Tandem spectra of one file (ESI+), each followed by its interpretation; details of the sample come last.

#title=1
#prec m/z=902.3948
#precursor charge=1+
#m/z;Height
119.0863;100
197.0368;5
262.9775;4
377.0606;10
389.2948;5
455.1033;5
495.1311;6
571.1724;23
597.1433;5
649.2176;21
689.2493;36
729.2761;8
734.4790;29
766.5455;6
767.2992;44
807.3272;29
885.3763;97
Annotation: Ion formula probably C53H62NO8P2+. tR 11.5 min.

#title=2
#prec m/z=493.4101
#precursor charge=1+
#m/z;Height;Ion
71.0854;30;C5H11+
75.0439;9;C3H7O2+
85.1012;4;C6H13+
87.0437;7;C4H7O2+
89.0595;100;
95.0492;5;C6H7O+
101.0596;10;C5H9O2+
119.0705;8;C5H11O3+
133.0860;35;
139.0753;16;C8H11O2+
149.0710;18;
151.0967;5;C6H15O4+
177.1123;14;
195.1231;16;C8H19O5+
269.1604;24;
381.2819;4;
433.1513;5;
447.1336;5;
Annotation: Ion C27H57O7+, likely [M+H]+ of C27H56O7; structure open. tR 11.5 min.
Structure candidates for C27H56O7 [M+H]+, most likely first: CCCCCCCCCCCCCCCCOCC(O)COCCOCCOCCOCCO (in silico) 0.09; CCCCC(CC)COCC(COCCOCCOCCOCCO)OCC(CC)CCCC (in silico) 0.04; other 0.87

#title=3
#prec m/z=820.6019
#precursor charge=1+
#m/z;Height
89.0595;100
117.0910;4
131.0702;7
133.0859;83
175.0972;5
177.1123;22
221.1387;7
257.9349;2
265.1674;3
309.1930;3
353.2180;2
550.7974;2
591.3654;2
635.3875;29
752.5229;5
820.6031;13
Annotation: Low-mass fragments fit 133.0859 C6H13O3+, 131.0702 C6H11O3+, 89.0595 C4H9O2+. No formula scored well. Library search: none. tR 11.5 min.

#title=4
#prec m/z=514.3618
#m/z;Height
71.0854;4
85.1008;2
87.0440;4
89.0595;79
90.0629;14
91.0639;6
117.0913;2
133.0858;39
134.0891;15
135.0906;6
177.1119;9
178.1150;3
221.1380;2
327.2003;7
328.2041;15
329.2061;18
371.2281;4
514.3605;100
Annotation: Low-mass fragments fit 133.0858 C6H13O3+, 89.0595 C4H9O2+. No formula scored well. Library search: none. tR 11.5 min.

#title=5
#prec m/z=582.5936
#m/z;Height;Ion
254.2476;2;
281.2952;42;C18H37N2+
282.2790;100;C18H36NO+
299.3058;49;C18H39N2O+
537.5343;25;C34H69N2O2+ loss of C2H7N
Annotation: [M+NH4]+ of C36H72N2O2; a weak lead is N-[2-(hexadecanoylamino)ethyl]octadecanamide, CCCCCCCCCCCCCCCCCC(=O)NCCNC(=O)CCCCCCCCCCCCCCC or something close to it. tR 11.5 min.
Structure candidates for C36H72N2O2 [M+NH4]+, most likely first: N-[2-(hexadecanoylamino)ethyl]octadecanamide, CCCCCCCCCCCCCCCCCC(=O)NCCNC(=O)CCCCCCCCCCCCCCC 0.65; other 0.35

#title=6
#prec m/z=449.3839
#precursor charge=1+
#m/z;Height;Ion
69.0697;4;
71.0852;36;C5H11+
75.0437;9;C3H7O2+
81.0695;2;
85.1007;3;
87.0438;8;C4H7O2+
89.0594;100;
95.0852;4;
101.0594;13;C5H9O2+
109.1008;3;
119.0699;10;C5H11O3+
133.0856;77;
151.0962;14;C6H15O4+
163.0969;2;
207.1231;3;
225.1334;49;C9H21O6+
337.2580;4;
449.3834;2;C25H53O6+ (precursor)
Annotation: Ion C25H53O6+, likely [M+H]+ of C25H52O6; structure open. tR 11.5 min.

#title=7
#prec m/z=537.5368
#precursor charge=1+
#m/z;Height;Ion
281.2955;34;C18H37N2+
282.2793;100;C18H36NO+
299.3061;34;C18H39N2O+
537.5355;7;C34H69N2O2+ (precursor)
Annotation: [M+H]+ of C34H68N2O2; probably N-[2-(hexadecanoylamino)ethyl]hexadecanamide, CCCCCCCCCCCCCCCC(=O)NCCNC(=O)CCCCCCCCCCCCCCC or a near isomer. tR 11.6 min.
Structure candidates for C34H68N2O2 [M+H]+, most likely first: N-[2-(hexadecanoylamino)ethyl]hexadecanamide, CCCCCCCCCCCCCCCC(=O)NCCNC(=O)CCCCCCCCCCCCCCC 0.73; 2-hexyl-N-[2-(2-hexyldecanoylamino)ethyl]decanamide, CCCCCCCCC(CCCCCC)C(=O)NCCNC(=O)C(CCCCCC)CCCCCCCC 0.04; other 0.23

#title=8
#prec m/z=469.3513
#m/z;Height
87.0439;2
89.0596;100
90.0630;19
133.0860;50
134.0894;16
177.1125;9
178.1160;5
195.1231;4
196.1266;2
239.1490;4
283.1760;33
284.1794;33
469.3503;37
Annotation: Ion formula probably C25H50NaO6+. tR 11.6 min.

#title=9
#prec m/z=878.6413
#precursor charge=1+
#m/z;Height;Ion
117.0908;4;C6H13O2+
131.0703;7;C6H11O3+
133.0860;100;C6H13O3+
175.0969;7;C8H15O4+
177.1124;24;C8H17O4+
221.1390;6;C10H21O5+
226.9560;2;
283.1759;4;
309.1906;3;
341.7794;2;
353.2170;3;
371.2273;3;
477.2273;3;
635.3799;3;
679.4141;25;
721.2316;3;
810.5600;3;
831.8454;2;
Annotation: Ion formula probably C43H92NO16+. tR 11.6 min.
Structure candidates for C43H88O16 [M+NH4]+, most likely first: CCCCCCCCCCCCCOCCOCCOCCOCCOCCOCCOCCOCCOCCOCCOCCOCCOCCOCCOCCO 0.32; other 0.68

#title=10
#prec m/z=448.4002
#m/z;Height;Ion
71.0855;24;C5H11+
73.0284;5;C3H5O2+
75.0439;7;C3H7O2+
87.0439;5;C4H7O2+
89.0596;94;
101.0597;8;C5H9O2+
107.0703;13;C4H11O3+
119.0711;6;C5H11O3+
133.0862;12;
139.0756;6;C8H11O2+
145.0859;16;C7H13O3+
149.0703;5;
151.1479;4;
163.0964;6;C7H15O4+
171.1380;22;C10H19O2+
181.1071;100;C7H17O5+
199.1692;22;C12H23O2+
293.2327;11;C15H33O5+ loss of C10H21N
Annotation: Ion formula probably C25H54NO5+. tR 11.6 min.

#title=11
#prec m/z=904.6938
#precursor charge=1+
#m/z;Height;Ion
101.0960;12;C6H13O+
115.1117;41;C7H15O+
117.0910;57;C6H13O2+
133.0860;11;C6H13O3+
173.1539;100;C10H21O2+
175.1339;9;
177.1125;9;C8H17O4+
190.2225;6;
211.0510;7;
229.2180;15;
231.1951;14;C13H27O3+
274.7988;7;
319.1659;7;
646.5278;9;
721.7461;8;
891.0598;8;
Annotation: Ion formula probably C46H98NO15+. tR 11.6 min.
Structure candidates for C46H94O15 [M+NH4]+, most likely first: CCCCOCC(C)OCC(C)OCC(C)OCC(C)OCC(C)OCC(C)OCC(C)OCC(C)OCC(C)OCC(C)OCC(C)OCC(C)OCC(C)OCC(C)O 0.43; CCCCOC(C)COC(C)COC(C)COC(C)COC(C)COC(C)COC(C)COC(C)COC(C)COC(C)COC(C)COC(C)COC(C)COC(C)CO 0.09; other 0.48

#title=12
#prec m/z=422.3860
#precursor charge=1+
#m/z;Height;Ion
71.0855;28;C5H11+
72.0886;6;
87.0440;5;C4H7O2+
89.0597;100;
90.0630;17;
101.0599;8;C5H9O2+
107.0702;13;C4H11O3+
109.1013;6;C8H13+
119.0707;8;C5H11O3+
133.0861;13;
145.0861;7;C7H13O3+
146.0887;6;
163.0968;11;C7H15O4+
181.1076;68;C7H17O5+
182.1110;32;
195.1237;13;
196.1258;6;
294.2366;7;
Annotation: Ion formula probably C23H52NO5+. tR 11.6 min.

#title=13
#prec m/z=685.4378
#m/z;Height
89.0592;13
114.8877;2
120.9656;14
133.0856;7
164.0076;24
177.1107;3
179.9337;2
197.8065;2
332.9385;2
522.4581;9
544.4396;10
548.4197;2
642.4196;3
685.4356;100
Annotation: Reads as siloxane background ion. A better scan would help confirm this. tR 11.6 min.

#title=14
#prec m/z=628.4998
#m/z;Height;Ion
87.0439;6;C4H7O2+
89.0595;100;C4H9O2+
91.0572;2;
131.0702;2;
133.0858;66;C6H13O3+
177.1121;15;C8H17O4+
221.1385;3;
223.0636;4;
283.1754;3;
285.0098;4;
299.0618;4;
327.2011;3;
355.0695;9;
359.0275;2;
371.1012;3;
371.2276;4;
415.2536;37;C18H39O10+
628.4972;2;C32H70NO10+ (precursor)
Annotation: [M+NH4]+ of C32H66O10; a weak lead is CCCCCCCCCCCCCCOCCOCCOCCOCCOCCOCCOCCOCCOCCO or something close to it. tR 11.6 min.
Structure candidates for C32H66O10 [M+NH4]+, most likely first: CCCCCCCCCCCCCCOCCOCCOCCOCCOCCOCCOCCOCCOCCO 0.64; other 0.36

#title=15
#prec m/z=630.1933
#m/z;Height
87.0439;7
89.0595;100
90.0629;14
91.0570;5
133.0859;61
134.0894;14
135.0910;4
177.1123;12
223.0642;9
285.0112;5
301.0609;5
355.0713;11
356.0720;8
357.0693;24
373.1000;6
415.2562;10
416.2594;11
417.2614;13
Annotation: Low-mass fragments fit 133.0859 C6H13O3+, 89.0595 C4H9O2+, 87.0439 C4H7O2+. No formula scored well. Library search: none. tR 11.6 min.

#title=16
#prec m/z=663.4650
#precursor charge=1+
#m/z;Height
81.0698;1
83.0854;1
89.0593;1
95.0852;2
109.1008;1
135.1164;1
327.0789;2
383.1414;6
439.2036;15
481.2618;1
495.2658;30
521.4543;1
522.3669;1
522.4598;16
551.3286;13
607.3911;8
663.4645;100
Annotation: The ion is C33H68NaO11+. This ion alone may not settle the call. tR 11.6 min.

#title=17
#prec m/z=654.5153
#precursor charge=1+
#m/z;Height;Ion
83.0485;5;C5H7O+
87.0440;9;C4H7O2+
89.0596;100;
99.0442;8;C5H7O2+
101.0596;11;C5H9O2+
111.1168;5;C8H15+
117.0911;7;C6H13O2+
131.0702;15;C6H11O3+
133.0859;53;
175.0969;20;C8H15O4+
177.1125;16;
195.1229;6;C8H19O5+
219.1244;5;
231.8827;5;
287.2233;19;C19H29NO+•
413.2398;10;
415.2526;9;C18H39O10+
654.5226;15;
Annotation: Ion C34H72NO10+, likely [M+NH4]+ of C34H68O10; structure open. tR 11.7 min.

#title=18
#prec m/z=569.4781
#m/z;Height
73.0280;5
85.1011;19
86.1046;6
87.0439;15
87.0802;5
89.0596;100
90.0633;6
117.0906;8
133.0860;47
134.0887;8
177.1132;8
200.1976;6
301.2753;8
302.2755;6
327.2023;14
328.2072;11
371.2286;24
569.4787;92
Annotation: Low-mass fragments fit 133.0860 C6H13O3+, 117.0906 C6H13O2+, 89.0596 C4H9O2+, 87.0802 C5H11O+, 87.0439 C4H7O2+, 85.1011 C6H13+, 73.0280 C3H5O2+. No formula scored well. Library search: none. tR 11.7 min.

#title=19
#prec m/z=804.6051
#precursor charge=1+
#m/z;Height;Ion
87.0440;16;C4H7O2+
89.0596;100;C4H9O2+
131.0704;5;C6H11O3+
133.0860;95;C6H13O3+
175.0968;5;C8H15O4+
177.1123;22;C8H17O4+
221.1390;6;C10H21O5+
265.1649;4;
283.1763;4;
309.1910;3;
327.2015;3;
353.2162;2;
371.2286;2;
397.2415;2;
503.3070;2;
547.3342;3;
591.3586;36;C26H55O14+
804.6047;15;C40H86NO14+ (precursor)
Annotation: Ion formula probably C40H86NO14+. tR 11.7 min.
Structure candidates for C40H82O14 [M+NH4]+, most likely first: CCCCCCCCCCCCCCOCCOCCOCCOCCOCCOCCOCCOCCOCCOCCOCCOCCOCCO 0.42; other 0.58

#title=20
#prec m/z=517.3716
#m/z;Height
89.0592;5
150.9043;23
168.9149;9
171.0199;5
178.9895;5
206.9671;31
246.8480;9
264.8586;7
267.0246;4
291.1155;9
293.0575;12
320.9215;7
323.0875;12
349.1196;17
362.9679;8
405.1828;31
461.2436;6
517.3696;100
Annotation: The ion is C26H54NaO8+. This ion alone may not settle the call. Some main peaks are unassigned, so the spectrum may be mixed. tR 11.7 min.

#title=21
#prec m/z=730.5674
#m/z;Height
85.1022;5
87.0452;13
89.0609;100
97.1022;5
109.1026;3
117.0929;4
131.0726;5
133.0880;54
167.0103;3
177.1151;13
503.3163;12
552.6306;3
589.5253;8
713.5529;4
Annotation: Ion formula probably C37H80NO12+. tR 11.7 min.

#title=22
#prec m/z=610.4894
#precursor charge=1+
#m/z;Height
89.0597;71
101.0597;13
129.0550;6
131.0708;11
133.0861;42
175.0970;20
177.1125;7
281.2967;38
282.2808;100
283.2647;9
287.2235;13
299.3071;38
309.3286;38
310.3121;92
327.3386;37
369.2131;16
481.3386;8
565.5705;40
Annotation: Ion C32H68NO9+, likely [M+NH4]+ of C32H64O9; structure open. tR 11.7 min.

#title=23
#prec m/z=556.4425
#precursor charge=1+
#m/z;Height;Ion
87.0442;5;C4H7O2+
89.0598;100;C4H9O2+
90.0632;15;
120.9663;6;
133.0862;57;C6H13O3+
134.0896;15;
177.1126;12;C8H17O4+
178.1160;4;
221.1386;2;
248.8821;31;
283.1757;3;
290.9291;8;
327.2026;2;
328.2058;2;
361.0076;3;
371.2282;20;C16H35O9+ loss of C12H27N
372.2315;24;
403.0547;5;
Annotation: [M+NH4]+ of C28H58O9; probably Octaethylene glycol monododecyl ether, CCCCCCCCCCCCOCCOCCOCCOCCOCCOCCOCCOCCO or a near isomer. Class: Organooxygen compounds. tR 11.7 min.
Structure candidates for C28H58O9 [M+NH4]+, most likely first: Octaethylene glycol monododecyl ether, CCCCCCCCCCCCOCCOCCOCCOCCOCCOCCOCCOCCO 0.72; other 0.28

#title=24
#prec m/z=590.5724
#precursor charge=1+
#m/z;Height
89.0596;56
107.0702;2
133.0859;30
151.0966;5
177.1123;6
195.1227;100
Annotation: Low-mass fragments fit 133.0859 C6H13O3+, 89.0596 C4H9O2+. No formula scored well. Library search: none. tR 11.8 min.

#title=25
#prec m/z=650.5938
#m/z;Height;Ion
85.0460;2;
85.1012;6;C6H13+
87.0440;9;C4H7O2+
89.0596;100;
95.0853;5;C7H11+
113.0703;3;
117.0910;22;C6H13O2+
133.0861;46;
151.0967;8;C6H15O4+
177.1122;10;
195.1234;7;C8H19O5+
239.1489;5;C10H23O6+
283.1767;42;
441.3284;4;
509.4606;11;
Annotation: Ion formula probably C37H80NO7+. tR 11.8 min.
Structure candidates for C37H76O7 [M+NH4]+, most likely first: CCCCCCCCCCCCCCCCCCCCCCCCCOCCOCCOCCOCCOCCOCCO (in silico) 0.21; other 0.79

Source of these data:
Organism: Escherichia coli
MS platform: Orbitrap ID-X
This injection: extract: methanol pellet extraction; medium: M20; method: Orbitrap ID-X LC-MS/MS
Dataset: Non-targeted LC-MS/MS of culture extract of heterologous lasso peptide production strains
